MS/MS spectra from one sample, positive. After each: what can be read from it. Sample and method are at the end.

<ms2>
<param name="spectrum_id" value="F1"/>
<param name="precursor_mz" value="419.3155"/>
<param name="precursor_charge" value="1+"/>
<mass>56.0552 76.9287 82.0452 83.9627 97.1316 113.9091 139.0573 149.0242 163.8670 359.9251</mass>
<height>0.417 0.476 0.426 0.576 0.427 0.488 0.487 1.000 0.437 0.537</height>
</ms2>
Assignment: [M+H]+ of C26H42O4; a weak lead is Diisononyl phthalate, CC(C)CCCCCCOC(=O)c1ccccc1C(=O)OCCCCCCC(C)C or something close to it. Some main peaks are unassigned, so the spectrum may be mixed. RT = 5.3 min

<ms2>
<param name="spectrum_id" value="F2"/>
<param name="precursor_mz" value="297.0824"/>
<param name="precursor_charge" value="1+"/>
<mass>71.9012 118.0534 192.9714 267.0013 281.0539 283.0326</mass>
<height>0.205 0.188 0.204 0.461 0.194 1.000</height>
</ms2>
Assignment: Likely metal adduct ion. RT = 5.4 min

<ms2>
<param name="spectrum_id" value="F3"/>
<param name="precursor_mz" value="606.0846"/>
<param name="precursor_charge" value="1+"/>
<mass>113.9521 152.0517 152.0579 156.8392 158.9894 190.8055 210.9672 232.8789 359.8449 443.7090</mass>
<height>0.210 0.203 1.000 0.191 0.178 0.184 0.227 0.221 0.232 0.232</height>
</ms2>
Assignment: [M+H]+ of C16H25N5O16P2; a weak lead is Guanosine diphosphate mannose, Nc1nc2c(ncn2C2OC(COP(=O)(O)OP(=O)(O)OC3OC(CO)C(O)C(O)C3O)C(O)C2O)c(=O)[nH]1 or something close to it. RT = 5.7 min

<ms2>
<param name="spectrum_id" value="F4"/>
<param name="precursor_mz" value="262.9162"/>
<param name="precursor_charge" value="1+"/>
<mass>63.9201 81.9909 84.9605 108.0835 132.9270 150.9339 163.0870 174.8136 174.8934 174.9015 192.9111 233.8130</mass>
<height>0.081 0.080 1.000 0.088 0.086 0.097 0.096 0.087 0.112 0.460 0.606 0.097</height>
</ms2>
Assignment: Likely inorganic or metal-containing ion. RT = 9.1 min

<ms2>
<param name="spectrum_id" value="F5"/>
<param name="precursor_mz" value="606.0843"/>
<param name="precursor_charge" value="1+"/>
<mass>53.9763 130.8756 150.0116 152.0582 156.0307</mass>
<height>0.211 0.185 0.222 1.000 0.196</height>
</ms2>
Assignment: Likely Guanosine diphosphate mannose, Nc1nc2c(ncn2C2OC(COP(=O)(O)OP(=O)(O)OC3OC(CO)C(O)C(O)C3O)C(O)C2O)c(=O)[nH]1 or a close isomer (C16H25N5O16P2, [M+H]+). Class: Purine nucleotides. RT = 13.1 min.
Possible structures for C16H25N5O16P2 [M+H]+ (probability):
- Guanosine diphosphate mannose, Nc1nc2c(ncn2C2OC(COP(=O)(O)OP(=O)(O)OC3OC(CO)C(O)C(O)C3O)C(O)C2O)c(=O)[nH]1, p=0.48
- Nc1nc2c(ncn2C2OC(COP(=O)(OC(CO)C(O)C(O)C(O)C=O)OP(=O)(O)O)C(O)C2O)c(=O)[nH]1, p=0.06
- NC1=NC(=O)C2N=CN(C3OC(COP(=O)(O)OP(=O)(O)OC4OC(CO)C(O)C(O)C4O)C(O)C3O)C2=N1, p=0.04
- Nc1nc2c(ncn2C2OC(C(OP(=O)(O)OP(=O)(O)O)C3OC(CO)C(O)C(O)C3O)C(O)C2O)c(=O)[nH]1, p=0.04
- other, p=0.38

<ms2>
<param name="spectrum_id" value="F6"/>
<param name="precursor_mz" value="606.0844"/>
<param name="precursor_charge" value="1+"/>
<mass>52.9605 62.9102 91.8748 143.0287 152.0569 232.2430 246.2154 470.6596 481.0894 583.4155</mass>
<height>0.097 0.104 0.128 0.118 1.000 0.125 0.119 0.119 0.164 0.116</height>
<ion>"" "" "" "" "C5H6N5O+" "" "" "" "C15H23N4O10P2+" ""</ion>
</ms2>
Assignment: [M+H]+ of C16H25N5O16P2; a weak lead is Guanosine diphosphate mannose, Nc1nc2c(ncn2C2OC(COP(=O)(O)OP(=O)(O)OC3OC(CO)C(O)C(O)C3O)C(O)C2O)c(=O)[nH]1 or something close to it. Class: Purine nucleotides. RT = 13.8 min.
Possible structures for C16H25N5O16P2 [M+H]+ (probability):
- Guanosine diphosphate mannose, Nc1nc2c(ncn2C2OC(COP(=O)(O)OP(=O)(O)OC3OC(CO)C(O)C(O)C3O)C(O)C2O)c(=O)[nH]1, p=0.61
- Nc1nc2c(ncn2C2OC(COP(=O)(OC(CO)C(O)C(O)C(O)C=O)OP(=O)(O)O)C(O)C2O)c(=O)[nH]1, p=0.06
- NC1=NC(=O)C2N=CN(C3OC(COP(=O)(O)OP(=O)(O)OC4OC(CO)C(O)C(O)C4O)C(O)C3O)C2=N1, p=0.05
- Nc1nc2c(ncn2C2OC(C(OP(=O)(O)OP(=O)(O)O)C3OC(CO)C(O)C(O)C3O)C(O)C2O)c(=O)[nH]1, p=0.05
- other, p=0.23

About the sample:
Mass spectrometer: Thermo Fusion
Run type: standard
Material: metabolite standards
Title: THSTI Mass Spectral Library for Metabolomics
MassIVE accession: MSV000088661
